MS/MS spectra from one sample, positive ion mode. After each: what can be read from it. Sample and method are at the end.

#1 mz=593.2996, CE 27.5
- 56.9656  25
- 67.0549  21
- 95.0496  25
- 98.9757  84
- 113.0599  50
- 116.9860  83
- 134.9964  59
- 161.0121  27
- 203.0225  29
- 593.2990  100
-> Small ions: 113.0599 C6H9O2+, 95.0496 C6H7O+.

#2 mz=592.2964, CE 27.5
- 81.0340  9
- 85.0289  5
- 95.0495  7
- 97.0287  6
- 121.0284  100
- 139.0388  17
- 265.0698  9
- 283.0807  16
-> Best ion formula, uncertain: C27H46NO13+.
Peak assignments: 81.0340 C5H5O+; 85.0289 C4H5O2+; 95.0495 C6H7O+; 97.0287 C5H5O2+; 121.0284 C7H5O2+; 139.0388 C7H7O3+; 283.0807 C13H15O7+

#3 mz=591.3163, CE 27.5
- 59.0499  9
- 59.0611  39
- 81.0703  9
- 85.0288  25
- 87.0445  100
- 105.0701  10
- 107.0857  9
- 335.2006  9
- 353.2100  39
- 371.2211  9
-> Ion C32H47O10+, likely [M+H]+ of C32H46O10; structure open. Likely class: Steroids and steroid derivatives.
Peak assignments: 59.0499 C3H7O+; 81.0703 C6H9+; 85.0288 C4H5O2+; 87.0445 C4H7O2+; 105.0701 C8H9+; 107.0857 C8H11+; 335.2006 C23H27O2+; 371.2211 C23H31O4+

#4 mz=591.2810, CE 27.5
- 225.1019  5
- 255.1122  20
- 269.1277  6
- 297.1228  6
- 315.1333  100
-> Formula candidates: C32H39N4O7+ (93% of fragment height).

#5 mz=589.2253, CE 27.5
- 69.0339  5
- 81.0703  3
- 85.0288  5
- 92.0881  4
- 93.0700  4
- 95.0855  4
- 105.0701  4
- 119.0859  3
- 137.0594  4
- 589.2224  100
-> Small ions: 119.0859 C9H11+, 105.0701 C8H9+, 95.0855 C7H11+, 93.0700 C7H9+, 85.0288 C4H5O2+, 81.0703 C6H9+, 69.0339 C4H5O+.

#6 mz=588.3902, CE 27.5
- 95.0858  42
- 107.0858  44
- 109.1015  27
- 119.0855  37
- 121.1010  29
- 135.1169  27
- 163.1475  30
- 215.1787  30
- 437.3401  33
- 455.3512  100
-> Best ion formula, uncertain: C34H54NO7+.
Peak assignments: 95.0858 C7H11+; 107.0858 C8H11+; 109.1015 C8H13+; 119.0855 C9H11+; 121.1010 C9H13+; 135.1169 C10H15+; 163.1475 C12H19+; 215.1787 C16H23+; 455.3512 C30H47O3+

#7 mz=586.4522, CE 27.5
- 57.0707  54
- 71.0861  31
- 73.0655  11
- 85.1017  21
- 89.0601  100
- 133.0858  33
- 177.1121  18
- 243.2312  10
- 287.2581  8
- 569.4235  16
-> [M+NH4]+ of C29H60O10; a weak lead is CCCCCCCCCCCOCCOCCOCCOCCOCCOCCOCCOCCOCCO or something close to it. Likely class: Organooxygen compounds.
Ranked candidates for C29H60O10 [M+NH4]+: 0.62 CCCCCCCCCCCOCCOCCOCCOCCOCCOCCOCCOCCOCCO; 0.38 something else
Peak assignments: 57.0707 C4H9+; 71.0861 C5H11+; 73.0655 C4H9O+; 85.1017 C6H13+; 89.0601 C4H9O2+; 133.0858 C6H13O3+; 177.1121 C8H17O4+; 243.2312 C15H31O2+; 287.2581 C17H35O3+

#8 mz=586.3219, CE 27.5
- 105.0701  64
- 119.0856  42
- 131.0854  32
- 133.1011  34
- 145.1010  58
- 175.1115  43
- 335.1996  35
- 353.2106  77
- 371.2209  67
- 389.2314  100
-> Ion C29H48NO11+, likely [M+NH4]+ of C29H44O11; structure open.
Ranked candidates for C29H44O11 [M+NH4]+: 0.13 CC12CCC(OC3OC(CO)C(O)C(O)C3O)CC1(O)CCC1C2C(O)CC2(C)C(C3=CC(=O)OC3)CCC12O; 0.07 CC1OC(OC2CC(O)C3(CO)C4CCC5(C)C(C6=CC(=O)OC6)CCC5(O)C4CCC3(O)C2)C(O)C(O)C1O; 0.80 something else
Peak assignments: 105.0701 C8H9+; 119.0856 C9H11+; 131.0854 C10H11+; 133.1011 C10H13+; 145.1010 C11H13+; 175.1115 C12H15O+; 389.2314 C23H33O5+

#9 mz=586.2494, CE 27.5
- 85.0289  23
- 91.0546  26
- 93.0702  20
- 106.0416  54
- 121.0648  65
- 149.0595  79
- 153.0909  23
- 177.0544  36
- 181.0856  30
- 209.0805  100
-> Formula candidates: C27H40NO13+ (97% of fragment height). The first would be C27H36O13 as [M+NH4]+. Under C27H40NO13+: fragments: 209.0805 C11H13O4+, 181.0856 C10H13O3+, 177.0544 C10H9O3+, 153.0909 C9H13O2+, 149.0595 C9H9O2+, 121.0648 C8H9O+, 93.0702 C7H9+, 91.0546 C7H7+, 85.0289 C4H5O2+.

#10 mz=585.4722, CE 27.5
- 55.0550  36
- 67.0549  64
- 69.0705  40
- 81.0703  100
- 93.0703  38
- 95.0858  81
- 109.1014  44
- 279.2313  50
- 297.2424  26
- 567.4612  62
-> Best ion formula, uncertain: C34H65O7+.
Peak assignments: 55.0550 C4H7+; 67.0549 C5H7+; 69.0705 C5H9+; 81.0703 C6H9+; 93.0703 C7H9+; 95.0858 C7H11+; 109.1014 C8H13+; 279.2313 C18H31O2+; 297.2424 C18H33O3+; 567.4612 C34H63O6+

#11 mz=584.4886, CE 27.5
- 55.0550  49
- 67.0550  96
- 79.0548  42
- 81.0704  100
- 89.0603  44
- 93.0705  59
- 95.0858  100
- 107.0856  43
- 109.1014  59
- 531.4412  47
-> Ion C34H66NO6+, likely [M+NH4]+ of C34H62O6; structure open.
Peak assignments: 55.0550 C4H7+; 67.0550 C5H7+; 79.0548 C6H7+; 81.0704 C6H9+; 93.0705 C7H9+; 95.0858 C7H11+; 107.0856 C8H11+; 109.1014 C8H13+; 531.4412 C34H59O4+

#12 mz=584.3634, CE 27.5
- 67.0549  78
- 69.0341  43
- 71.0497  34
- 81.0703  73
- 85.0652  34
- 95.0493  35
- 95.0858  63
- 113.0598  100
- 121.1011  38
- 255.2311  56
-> Small ions: 121.1011 C9H13+, 113.0598 C6H9O2+, 95.0858 C7H11+, 95.0493 C6H7O+, 85.0652 C5H9O+, 81.0703 C6H9+, 71.0497 C4H7O+, 69.0341 C4H5O+.

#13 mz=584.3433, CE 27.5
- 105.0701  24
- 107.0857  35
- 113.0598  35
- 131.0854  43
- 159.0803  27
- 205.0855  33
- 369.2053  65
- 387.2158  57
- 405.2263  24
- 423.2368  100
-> Small ions: 131.0854 C10H11+, 113.0598 C6H9O2+, 107.0857 C8H11+, 105.0701 C8H9+.

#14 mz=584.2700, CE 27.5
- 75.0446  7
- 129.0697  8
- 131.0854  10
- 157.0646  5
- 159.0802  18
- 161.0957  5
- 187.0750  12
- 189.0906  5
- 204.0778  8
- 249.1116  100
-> [M+NH4]+ of C28H38O12; a weak lead is COc1cc(C2c3c(cc(OC)c(O)c3OC)CC(CO)C2COC2OC(C)C(O)C(O)C2O)cc(OC)c1O or something close to it. Likely class: Lignan glycosides.
Ranked candidates for C28H38O12 [M+NH4]+: 0.14 COc1cc(C2c3c(cc(OC)c(O)c3OC)CC(CO)C2COC2OC(C)C(O)C(O)C2O)cc(OC)c1O; 0.10 COc1cc(C2c3c(cc(OC)c(O)c3OC)CC(COC3OC(C)C(O)C(O)C3O)C2CO)cc(OC)c1O; 0.76 something else
Peak assignments: 75.0446 C3H7O2+; 129.0697 C10H9+; 131.0854 C10H11+; 157.0646 C11H9O+; 159.0802 C11H11O+; 161.0957 C11H13O+; 187.0750 C12H11O2+; 189.0906 C12H13O2+; 249.1116 C14H17O4+

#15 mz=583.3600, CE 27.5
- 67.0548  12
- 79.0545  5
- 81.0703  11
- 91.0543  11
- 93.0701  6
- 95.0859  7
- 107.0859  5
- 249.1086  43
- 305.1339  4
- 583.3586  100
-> Ion C33H52NaO7+, likely [M+Na]+ of C33H52O7; structure open.
Peak assignments: 67.0548 C5H7+; 79.0545 C6H7+; 81.0703 C6H9+; 91.0543 C7H7+; 93.0701 C7H9+; 95.0859 C7H11+; 107.0859 C8H11+; 583.3586 C33H52NaO7+ precursor

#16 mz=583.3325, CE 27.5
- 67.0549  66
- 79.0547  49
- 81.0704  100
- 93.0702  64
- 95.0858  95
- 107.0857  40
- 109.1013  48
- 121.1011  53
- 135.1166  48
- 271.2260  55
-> Small ions: 135.1166 C10H15+, 121.1011 C9H13+, 109.1013 C8H13+, 107.0857 C8H11+, 95.0858 C7H11+, 93.0702 C7H9+, 81.0704 C6H9+, 79.0547 C6H7+.

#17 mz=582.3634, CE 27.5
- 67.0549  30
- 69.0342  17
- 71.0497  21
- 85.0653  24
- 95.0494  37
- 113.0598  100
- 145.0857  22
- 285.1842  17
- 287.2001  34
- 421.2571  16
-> Ion C31H52NO9+, likely [M+NH4]+ of C31H48O9; structure open.
Ranked candidates for C31H48O9 [M+NH4]+: 0.14 COC1CC(OC2CCC3(CO)C4CCC5(C)C(C6=CC(=O)OC6)CCC5(O)C4CCC3(O)C2)OC(C)C1OC; 0.86 something else
Peak assignments: 67.0549 C5H7+; 69.0342 C4H5O+; 71.0497 C4H7O+; 85.0653 C5H9O+; 95.0494 C6H7O+; 113.0598 C6H9O2+; 145.0857 C7H13O3+; 285.1842 C19H25O2+; 287.2001 C19H27O2+

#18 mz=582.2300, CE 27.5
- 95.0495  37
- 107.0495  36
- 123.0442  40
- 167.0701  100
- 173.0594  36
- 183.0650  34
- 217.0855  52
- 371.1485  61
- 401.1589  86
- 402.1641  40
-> Small ions: 123.0442 C7H7O2+, 107.0495 C7H7O+, 95.0495 C6H7O+. Formula candidates: C29H37NNaO10+ (96% of fragment height).

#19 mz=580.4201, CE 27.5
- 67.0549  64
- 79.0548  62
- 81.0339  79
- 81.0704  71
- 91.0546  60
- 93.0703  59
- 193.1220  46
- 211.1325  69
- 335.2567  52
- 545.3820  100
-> Ion C33H58NO7+, likely [M+NH4]+ of C33H54O7; structure open.
Peak assignments: 67.0549 C5H7+; 79.0548 C6H7+; 81.0339 C5H5O+; 81.0704 C6H9+; 91.0546 C7H7+; 93.0703 C7H9+; 193.1220 C12H17O2+; 211.1325 C12H19O3+

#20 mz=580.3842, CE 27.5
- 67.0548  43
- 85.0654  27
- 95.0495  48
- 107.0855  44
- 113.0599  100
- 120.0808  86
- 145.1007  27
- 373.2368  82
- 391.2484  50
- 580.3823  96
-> Best ion formula, uncertain: C32H54NO8+.
Peak assignments: 67.0548 C5H7+; 85.0654 C5H9O+; 95.0495 C6H7O+; 107.0855 C8H11+; 113.0599 C6H9O2+; 120.0808 C8H10N+; 145.1007 C11H13+; 373.2368 C23H33O4+; 391.2484 C23H35O5+; 580.3823 C32H54NO8+ precursor

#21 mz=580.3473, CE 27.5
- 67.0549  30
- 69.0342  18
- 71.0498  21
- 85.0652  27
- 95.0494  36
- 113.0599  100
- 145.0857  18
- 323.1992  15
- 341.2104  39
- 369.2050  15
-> Ion C31H50NO9+, likely [M+NH4]+ of C31H46O9; structure open. Likely class: Steroids and steroid derivatives.
Ranked candidates for C31H46O9 [M+NH4]+: 0.31 oleandrigenin monodigitoxoside, CC(=O)OC1CC2(O)C3CCC4CC(OC5CC(O)C(O)C(C)O5)CCC4(C)C3CCC2(C)C1C1=CC(=O)OC1; 0.06 CC(=O)OC1CC2(O)C3CCC4CC(OCC5CC(O)C(O)CO5)CCC4(C)C3CCC2(C)C1C1=CC(=O)OC1; 0.05 COC1CC(OC2CCC3(C)C(CCC4C3CCC3(C)C(C5=CC(=O)OC5)C(OC=O)CC43O)C2)OC(C)C1O; 0.58 something else
Peak assignments: 67.0549 C5H7+; 69.0342 C4H5O+; 71.0498 C4H7O+; 85.0652 C5H9O+; 95.0494 C6H7O+; 113.0599 C6H9O2+; 145.0857 C7H13O3+; 341.2104 C22H29O3+

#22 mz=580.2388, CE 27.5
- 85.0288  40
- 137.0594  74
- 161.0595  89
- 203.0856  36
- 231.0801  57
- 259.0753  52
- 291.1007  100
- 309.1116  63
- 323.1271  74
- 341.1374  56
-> Ion C28H38NO12+, likely [M+NH4]+ of C28H34O12; structure open.
Peak assignments: 85.0288 C4H5O2+; 137.0594 C8H9O2+; 161.0595 C10H9O2+; 203.0856 C16H11+; 231.0801 C17H11O+; 259.0753 C18H11O2+; 309.1116 C19H17O4+; 323.1271 C20H19O4+; 341.1374 C20H21O5+

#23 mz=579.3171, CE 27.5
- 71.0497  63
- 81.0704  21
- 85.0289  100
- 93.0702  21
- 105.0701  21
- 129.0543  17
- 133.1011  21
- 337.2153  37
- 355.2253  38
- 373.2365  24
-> [M+H]+ of C31H46O10; a weak lead is CC(=O)OC1CC2C(CCC3CC(OC4OC(C)C(O)C(O)C4O)CCC32C)C2(O)CCC(C3=CC(=O)OC3)C12C or something close to it. Likely class: Steroids and steroid derivatives.
Ranked candidates for C31H46O10 [M+H]+: 0.07 CC(=O)OC1CC2C(CCC3CC(OC4OC(C)C(O)C(O)C4O)CCC32C)C2(O)CCC(C3=CC(=O)OC3)C12C; 0.05 CC(=O)OC1CC2(O)C3CCC4CC(OC5OC(C)C(O)C(O)C5O)CCC4(C)C3CCC2(C)C1C1=CC(=O)OC1; 0.88 something else
Peak assignments: 71.0497 C4H7O+; 81.0704 C6H9+; 85.0289 C4H5O2+; 93.0702 C7H9+; 105.0701 C8H9+; 129.0543 C6H9O3+; 133.1011 C10H13+; 337.2153 C23H29O2+; 373.2365 C23H33O4+

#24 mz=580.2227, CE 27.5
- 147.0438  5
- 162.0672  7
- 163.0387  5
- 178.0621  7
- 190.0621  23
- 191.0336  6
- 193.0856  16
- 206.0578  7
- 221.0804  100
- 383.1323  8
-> Likely Glomeratose A, COc1cc(C=CC(=O)OC2C(O)C(CO)OC2(CO)OC2OC(CO)C(O)C(O)C2O)cc(OC)c1OC or a close isomer (C24H34O15, [M+NH4]+).
Ranked candidates for C24H34O15 [M+NH4]+: 0.42 Glomeratose A, COc1cc(C=CC(=O)OC2C(O)C(CO)OC2(CO)OC2OC(CO)C(O)C(O)C2O)cc(OC)c1OC; 0.04 COc1cc(C=CC(=O)OC2(C3OC(CO)C(O)C(O)C3O)OC(CO)C(O)C(O)C2O)cc(OC)c1OC; 0.03 COc1cc(C=CC(=O)OCC2OC(OC3(CO)OC(CO)C(O)C3O)C(O)C(O)C2O)cc(OC)c1OC; 0.51 something else
Peak assignments: 147.0438 C9H7O2+; 163.0387 C9H7O3+; 190.0621 C11H10O3+•; 191.0336 C10H7O4+; 193.0856 C11H13O3+; 221.0804 C12H13O4+

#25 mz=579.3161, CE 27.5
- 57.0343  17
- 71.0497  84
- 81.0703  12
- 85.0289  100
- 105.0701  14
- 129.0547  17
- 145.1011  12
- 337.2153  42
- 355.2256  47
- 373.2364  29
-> [M+H]+ of C31H46O10; a weak lead is CC(=O)OC1CC2C(CCC3CC(OC4OC(C)C(O)C(O)C4O)CCC32C)C2(O)CCC(C3=CC(=O)OC3)C12C or something close to it. Likely class: Steroids and steroid derivatives.
Ranked candidates for C31H46O10 [M+H]+: 0.07 CC(=O)OC1CC2C(CCC3CC(OC4OC(C)C(O)C(O)C4O)CCC32C)C2(O)CCC(C3=CC(=O)OC3)C12C; 0.05 CC(=O)OC1CC2(O)C3CCC4CC(OC5OC(C)C(O)C(O)C5O)CCC4(C)C3CCC2(C)C1C1=CC(=O)OC1; 0.88 something else
Peak assignments: 57.0343 C3H5O+; 71.0497 C4H7O+; 81.0703 C6H9+; 85.0289 C4H5O2+; 105.0701 C8H9+; 129.0547 C6H9O3+; 145.1011 C11H13+; 337.2153 C23H29O2+; 373.2364 C23H33O4+

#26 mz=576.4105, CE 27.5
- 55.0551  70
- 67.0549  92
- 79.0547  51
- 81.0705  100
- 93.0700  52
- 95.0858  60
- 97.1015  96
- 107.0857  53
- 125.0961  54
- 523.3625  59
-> Best ion formula, uncertain: C30H58NO9+. The call may need more than this one scan.
Peak assignments: 55.0551 C4H7+; 67.0549 C5H7+; 79.0547 C6H7+; 81.0705 C6H9+; 93.0700 C7H9+; 95.0858 C7H11+; 97.1015 C7H13+; 107.0857 C8H11+; 125.0961 C8H13O+; 523.3625 C30H51O7+

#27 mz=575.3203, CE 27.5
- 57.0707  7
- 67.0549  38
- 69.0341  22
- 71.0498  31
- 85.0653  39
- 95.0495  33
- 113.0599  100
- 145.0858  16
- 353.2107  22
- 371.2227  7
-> Ion C32H47O9+, likely [M+H]+ of C32H46O9; structure open. Likely class: Steroids and steroid derivatives.
Ranked candidates: 0.06 COC1C(O)CC(OC2CCC3(C)C(CCC4C3CC(O)C3(C)C(C5=CC(=O)OC5)C(OC(C)=O)CC43O)C2)OC1C as [M+H-H2O]+; 0.04 COC1CC(OC2C=CC3(C)C(CCC4C3CCC3(C)C(C5=CC(=O)OC5)C(OC(C)=O)CC43O)C2)OC(C)C1O as [M+H]+ (in silico); 0.90 something else
Peak assignments: 57.0707 C4H9+; 67.0549 C5H7+; 69.0341 C4H5O+; 71.0498 C4H7O+; 85.0653 C5H9O+; 95.0495 C6H7O+; 113.0599 C6H9O2+; 145.0858 C7H13O3+; 353.2107 C23H29O3+; 371.2227 C23H31O4+

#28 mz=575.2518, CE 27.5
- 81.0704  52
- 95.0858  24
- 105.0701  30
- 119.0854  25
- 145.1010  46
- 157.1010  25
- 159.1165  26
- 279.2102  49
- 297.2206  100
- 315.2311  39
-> Best ion formula, uncertain: C27H43O11S+.
Peak assignments: 81.0704 C6H9+; 95.0858 C7H11+; 105.0701 C8H9+; 119.0854 C9H11+; 145.1010 C11H13+; 157.1010 C12H13+; 159.1165 C12H15+; 279.2102 C21H27+; 297.2206 C21H29O+; 315.2311 C21H31O2+

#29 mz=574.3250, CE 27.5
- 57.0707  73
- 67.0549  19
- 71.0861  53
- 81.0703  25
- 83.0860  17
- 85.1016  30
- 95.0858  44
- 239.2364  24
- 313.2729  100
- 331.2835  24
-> A weak lead: SQMG 16:0, C25H48O11S, [M+NH4]+.
Peak assignments: 57.0707 C4H9+; 67.0549 C5H7+; 71.0861 C5H11+; 81.0703 C6H9+; 83.0860 C6H11+; 85.1016 C6H13+; 95.0858 C7H11+; 239.2364 C16H31O+; 313.2729 C19H37O3+; 331.2835 C19H39O4+

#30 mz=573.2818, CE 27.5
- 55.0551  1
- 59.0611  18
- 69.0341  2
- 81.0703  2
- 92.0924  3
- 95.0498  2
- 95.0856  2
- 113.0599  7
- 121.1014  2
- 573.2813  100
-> Small ions: 121.1014 C9H13+, 113.0599 C6H9O2+, 95.0856 C7H11+, 81.0703 C6H9+, 69.0341 C4H5O+.

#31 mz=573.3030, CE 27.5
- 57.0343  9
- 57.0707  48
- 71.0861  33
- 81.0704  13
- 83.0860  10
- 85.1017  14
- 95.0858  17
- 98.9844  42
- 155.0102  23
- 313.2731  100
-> Probably LPI 16:0, C25H49O12P, as [M+H]+.
Peak assignments: 57.0343 C3H5O+; 57.0707 C4H9+; 71.0861 C5H11+; 81.0704 C6H9+; 83.0860 C6H11+; 85.1017 C6H13+; 95.0858 C7H11+; 98.9844 H4O4P+; 155.0102 C3H8O5P+; 313.2731 C19H37O3+

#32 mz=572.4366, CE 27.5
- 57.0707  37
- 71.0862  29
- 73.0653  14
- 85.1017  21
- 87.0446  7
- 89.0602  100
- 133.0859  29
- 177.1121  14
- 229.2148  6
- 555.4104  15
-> [M+NH4]+ of C28H58O10; a weak lead is CCCCCCCCCCOCCOCCOCCOCCOCCOCCOCCOCCOCCO or something close to it. Likely class: Organooxygen compounds.
Ranked candidates for C28H58O10 [M+NH4]+: 0.52 CCCCCCCCCCOCCOCCOCCOCCOCCOCCOCCOCCOCCO; 0.04 CC(C)CCCCCCCOCCOCCOCCOCCOCCOCCOCCOCCOCCO; 0.44 something else
Peak assignments: 57.0707 C4H9+; 71.0862 C5H11+; 73.0653 C4H9O+; 85.1017 C6H13+; 87.0446 C4H7O2+; 89.0602 C4H9O2+; 133.0859 C6H13O3+; 177.1121 C8H17O4+; 555.4104 C28H59O10+

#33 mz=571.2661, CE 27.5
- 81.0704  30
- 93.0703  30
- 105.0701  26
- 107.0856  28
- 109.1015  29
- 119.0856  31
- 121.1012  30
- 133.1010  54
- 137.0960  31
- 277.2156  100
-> Small ions: 137.0960 C9H13O+, 133.1010 C10H13+, 121.1012 C9H13+, 119.0856 C9H11+, 109.1015 C8H13+, 107.0856 C8H11+, 105.0701 C8H9+, 93.0703 C7H9+, 81.0704 C6H9+. Formula candidates: C28H44O10P+ (85% of fragment height); C33H40NaO7+ (85% of fragment height).

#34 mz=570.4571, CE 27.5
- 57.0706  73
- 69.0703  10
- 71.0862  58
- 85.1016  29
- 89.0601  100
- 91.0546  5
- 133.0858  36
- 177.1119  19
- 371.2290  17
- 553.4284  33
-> [M+NH4]+ of C29H60O9; a weak lead is CCCCCCCCCCCCCOCCOCCOCCOCCOCCOCCOCCOCCO or something close to it. Likely class: Organooxygen compounds.
Ranked candidates for C29H60O9 [M+NH4]+: 0.41 CCCCCCCCCCCCCOCCOCCOCCOCCOCCOCCOCCOCCO; 0.10 CC(C)CCCCCCCCCCOCCOCCOCCOCCOCCOCCOCCOCCO; 0.49 something else
Peak assignments: 57.0706 C4H9+; 69.0703 C5H9+; 71.0862 C5H11+; 85.1016 C6H13+; 89.0601 C4H9O2+; 91.0546 C7H7+; 133.0858 C6H13O3+; 177.1119 C8H17O4+; 371.2290 C16H35O9+

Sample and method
Source given for the study: Crataegus pinnatifida
Mass spectrometer: Q Exactive
Study: Reference metabolome of Crataegus pinnatifida, several tissues, redundant spectra removed
